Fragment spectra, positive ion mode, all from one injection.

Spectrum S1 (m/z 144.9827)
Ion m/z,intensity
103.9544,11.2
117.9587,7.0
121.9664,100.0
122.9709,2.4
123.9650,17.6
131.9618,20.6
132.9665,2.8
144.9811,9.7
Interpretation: Reads as inorganic or metal-containing ion. (p = 0.80). RT 9.1 min.

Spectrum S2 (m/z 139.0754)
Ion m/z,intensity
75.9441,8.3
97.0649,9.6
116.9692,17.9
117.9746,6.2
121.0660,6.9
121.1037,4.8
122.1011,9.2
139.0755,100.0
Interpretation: Ion C8H11O2+, likely [M+H]+ of C8H10O2; structure open. RT 9.2 min.

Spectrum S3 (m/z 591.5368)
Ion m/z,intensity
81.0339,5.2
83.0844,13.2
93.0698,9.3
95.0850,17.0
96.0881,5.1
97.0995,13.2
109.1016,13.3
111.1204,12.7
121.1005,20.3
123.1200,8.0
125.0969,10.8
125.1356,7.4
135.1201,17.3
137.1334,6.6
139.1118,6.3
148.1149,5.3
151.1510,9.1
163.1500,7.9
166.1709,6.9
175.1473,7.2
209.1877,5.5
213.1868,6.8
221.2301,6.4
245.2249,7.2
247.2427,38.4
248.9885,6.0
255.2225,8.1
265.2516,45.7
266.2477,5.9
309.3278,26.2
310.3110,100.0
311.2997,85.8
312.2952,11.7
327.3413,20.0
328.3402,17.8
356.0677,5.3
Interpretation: Tentative composition C38H71O4+. Some main peaks are unassigned, so the spectrum may be mixed. RT 9.1 min.

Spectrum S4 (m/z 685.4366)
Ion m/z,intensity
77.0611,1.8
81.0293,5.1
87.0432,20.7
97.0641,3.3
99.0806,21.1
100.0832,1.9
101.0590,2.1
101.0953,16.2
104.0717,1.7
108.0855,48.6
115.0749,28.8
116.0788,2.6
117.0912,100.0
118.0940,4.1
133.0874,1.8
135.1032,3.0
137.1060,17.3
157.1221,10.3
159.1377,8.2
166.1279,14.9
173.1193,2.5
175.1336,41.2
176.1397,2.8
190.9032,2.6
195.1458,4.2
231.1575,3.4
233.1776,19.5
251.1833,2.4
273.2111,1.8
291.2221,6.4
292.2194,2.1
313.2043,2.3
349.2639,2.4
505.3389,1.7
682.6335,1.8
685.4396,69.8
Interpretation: Tentative composition C42H63NaO4P+. Another ion of the same compound would help confirm this. RT 9.1 min.

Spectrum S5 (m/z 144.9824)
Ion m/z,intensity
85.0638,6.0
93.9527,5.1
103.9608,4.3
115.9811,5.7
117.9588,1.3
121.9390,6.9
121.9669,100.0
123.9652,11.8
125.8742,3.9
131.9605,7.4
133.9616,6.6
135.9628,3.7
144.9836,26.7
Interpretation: Reads as inorganic or metal-containing ion. (p = 0.80). RT 9.2 min.

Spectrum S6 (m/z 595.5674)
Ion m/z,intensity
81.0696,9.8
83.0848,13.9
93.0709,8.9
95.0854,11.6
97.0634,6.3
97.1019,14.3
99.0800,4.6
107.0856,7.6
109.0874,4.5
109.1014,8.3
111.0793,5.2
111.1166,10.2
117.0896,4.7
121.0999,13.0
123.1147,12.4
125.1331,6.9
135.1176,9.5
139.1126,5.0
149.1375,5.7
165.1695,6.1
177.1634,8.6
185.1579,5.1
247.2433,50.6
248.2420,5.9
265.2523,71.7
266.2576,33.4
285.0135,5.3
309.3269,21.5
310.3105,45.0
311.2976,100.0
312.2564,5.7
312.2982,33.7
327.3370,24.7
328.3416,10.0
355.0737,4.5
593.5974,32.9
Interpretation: Tentative composition C38H75O4+. Some main peaks are unassigned, so the spectrum may be mixed. RT 9.2 min.

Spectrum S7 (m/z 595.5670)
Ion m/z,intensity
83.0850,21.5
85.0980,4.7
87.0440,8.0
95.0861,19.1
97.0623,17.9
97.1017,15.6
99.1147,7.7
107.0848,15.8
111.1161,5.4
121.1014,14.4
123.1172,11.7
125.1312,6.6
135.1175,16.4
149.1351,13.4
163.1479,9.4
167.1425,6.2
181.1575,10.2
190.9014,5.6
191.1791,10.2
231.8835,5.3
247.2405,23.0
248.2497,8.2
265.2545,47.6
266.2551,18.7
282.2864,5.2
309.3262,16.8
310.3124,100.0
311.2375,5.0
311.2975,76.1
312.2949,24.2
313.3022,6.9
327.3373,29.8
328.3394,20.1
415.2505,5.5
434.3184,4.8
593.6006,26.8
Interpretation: By mass alone: 163.1479 C12H19+, 135.1175 C10H15+, 123.1172 C9H15+, 121.1014 C9H13+, 111.1161 C8H15+, 97.1017 C7H13+, 95.0861 C7H11+, 87.0440 C4H7O2+, 83.0850 C6H11+. No confident formula. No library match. RT 9.1 min.

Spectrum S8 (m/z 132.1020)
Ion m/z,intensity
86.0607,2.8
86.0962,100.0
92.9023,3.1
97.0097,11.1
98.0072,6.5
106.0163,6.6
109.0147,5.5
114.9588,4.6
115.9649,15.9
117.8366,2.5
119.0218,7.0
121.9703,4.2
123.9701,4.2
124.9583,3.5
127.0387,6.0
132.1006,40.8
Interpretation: [M+H]+ of C6H13NO2; a weak lead is Leucine, CC(C)CC(N)C(=O)O or something close to it. (p = 0.51). RT 9.1 min.
Peak formulas, by exact mass: 132.1006: C6H14NO2+ (precursor); 86.0962: C5H12N+ loss of CH2O2
Ranked candidates for C6H13NO2 [M+H]+: Leucine, CC(C)CC(N)C(=O)O (0.51); Isoleucine, CCC(C)C(N)C(=O)O (0.07); not listed (0.42)

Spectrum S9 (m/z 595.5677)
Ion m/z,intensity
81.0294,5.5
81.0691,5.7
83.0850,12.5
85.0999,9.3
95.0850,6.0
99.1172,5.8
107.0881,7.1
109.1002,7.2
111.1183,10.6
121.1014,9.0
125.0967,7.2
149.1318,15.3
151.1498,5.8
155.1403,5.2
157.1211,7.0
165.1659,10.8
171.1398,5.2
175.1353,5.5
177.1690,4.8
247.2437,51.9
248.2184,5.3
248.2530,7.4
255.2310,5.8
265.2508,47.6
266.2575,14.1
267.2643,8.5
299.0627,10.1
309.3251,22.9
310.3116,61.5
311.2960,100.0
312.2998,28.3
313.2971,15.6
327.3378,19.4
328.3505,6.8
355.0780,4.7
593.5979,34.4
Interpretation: By mass alone: 121.1014 C9H13+, 99.1172 C7H15+, 83.0850 C6H11+. No confident formula. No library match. RT 9.1 min.

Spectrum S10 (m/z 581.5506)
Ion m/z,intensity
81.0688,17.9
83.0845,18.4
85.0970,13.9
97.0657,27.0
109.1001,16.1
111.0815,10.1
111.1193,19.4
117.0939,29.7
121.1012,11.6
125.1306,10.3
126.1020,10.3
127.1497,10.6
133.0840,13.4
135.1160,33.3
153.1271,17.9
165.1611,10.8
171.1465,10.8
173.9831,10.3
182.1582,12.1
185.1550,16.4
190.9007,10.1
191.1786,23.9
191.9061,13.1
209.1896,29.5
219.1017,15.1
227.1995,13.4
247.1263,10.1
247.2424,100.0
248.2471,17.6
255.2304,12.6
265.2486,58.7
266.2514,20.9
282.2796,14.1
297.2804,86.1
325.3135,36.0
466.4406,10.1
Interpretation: Tentative composition C37H73O4+. (p = 0.65). RT 9.2 min.
Peak formulas, by exact mass: 297.2804: C19H37O2+; 255.2304: C16H31O2+; 247.2424: C18H31+; 227.1995: C14H27O2+; 209.1896: C14H25O+; 191.1786: C14H23+; 185.1550: C11H21O2+; 153.1271: C10H17O+; 135.1160: C10H15+; 121.1012: C9H13+; 111.0815: C7H11O+; 97.0657: C6H9O+; 83.0845: C6H11+; 81.0688: C6H9+

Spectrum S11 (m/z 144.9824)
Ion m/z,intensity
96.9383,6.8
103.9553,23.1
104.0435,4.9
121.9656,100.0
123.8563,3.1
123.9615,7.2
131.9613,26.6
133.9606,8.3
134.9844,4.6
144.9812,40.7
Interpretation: Reads as inorganic or metal-containing ion. This scan alone may not settle the call. (p = 0.76). RT 9.1 min.

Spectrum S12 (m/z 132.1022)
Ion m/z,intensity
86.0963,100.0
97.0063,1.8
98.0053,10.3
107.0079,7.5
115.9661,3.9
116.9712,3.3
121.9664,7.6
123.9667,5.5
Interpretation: Ion C6H14NO2+, likely [M+H]+ of C6H13NO2; structure open. This scan alone may not settle the call. (p = 0.93). RT 9.1 min.
Peak formulas, by exact mass: 86.0963: C5H12N+ loss of CH2O2
Ranked candidates for C6H13NO2 [M+H]+: Leucine, CC(C)CC(N)C(=O)O (0.47); Isoleucine, CCC(C)C(N)C(=O)O (0.06); not listed (0.47)

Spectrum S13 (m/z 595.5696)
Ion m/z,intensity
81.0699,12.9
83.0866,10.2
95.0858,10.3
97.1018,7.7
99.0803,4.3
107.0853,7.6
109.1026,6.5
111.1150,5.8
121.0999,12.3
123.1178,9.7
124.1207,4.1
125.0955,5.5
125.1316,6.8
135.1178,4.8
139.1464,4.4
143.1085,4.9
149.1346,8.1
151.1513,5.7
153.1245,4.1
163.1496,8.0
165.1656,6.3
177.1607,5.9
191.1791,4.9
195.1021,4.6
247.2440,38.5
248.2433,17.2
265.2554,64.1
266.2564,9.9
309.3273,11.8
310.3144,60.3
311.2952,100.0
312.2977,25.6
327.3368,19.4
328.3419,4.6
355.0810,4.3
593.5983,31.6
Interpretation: Tentative composition C38H75O4+. Some main peaks are unassigned, so the spectrum may be mixed. RT 9.1 min.

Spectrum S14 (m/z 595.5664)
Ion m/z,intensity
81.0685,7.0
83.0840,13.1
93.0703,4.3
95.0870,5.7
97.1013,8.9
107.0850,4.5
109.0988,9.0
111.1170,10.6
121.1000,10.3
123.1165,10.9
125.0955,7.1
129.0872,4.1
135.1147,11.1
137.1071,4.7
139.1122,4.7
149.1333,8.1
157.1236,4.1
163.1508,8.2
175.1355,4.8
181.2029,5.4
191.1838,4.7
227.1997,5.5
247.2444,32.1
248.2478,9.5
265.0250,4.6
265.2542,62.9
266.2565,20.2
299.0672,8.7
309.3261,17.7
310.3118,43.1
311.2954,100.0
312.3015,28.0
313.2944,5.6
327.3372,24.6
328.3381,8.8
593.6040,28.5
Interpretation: By mass alone: 149.1333 C11H17+, 111.1170 C8H15+, 97.1013 C7H13+. No confident formula. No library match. RT 9.2 min.

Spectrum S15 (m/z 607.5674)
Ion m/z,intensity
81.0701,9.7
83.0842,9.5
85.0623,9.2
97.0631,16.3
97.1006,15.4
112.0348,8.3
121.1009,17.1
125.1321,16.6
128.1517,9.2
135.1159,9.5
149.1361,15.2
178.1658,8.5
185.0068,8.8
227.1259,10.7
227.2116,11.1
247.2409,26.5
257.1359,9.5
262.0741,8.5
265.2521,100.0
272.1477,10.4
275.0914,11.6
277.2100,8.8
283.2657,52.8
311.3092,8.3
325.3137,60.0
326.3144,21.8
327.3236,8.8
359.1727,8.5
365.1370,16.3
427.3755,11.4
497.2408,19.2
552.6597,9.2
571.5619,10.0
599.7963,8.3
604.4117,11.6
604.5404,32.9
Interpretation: The ion is C39H75O4+. RT 9.2 min.

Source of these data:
Instrument: maXis
Run details: run type: blank
Project: CMI - UVA Fecal Metabolomics 10.11.2018
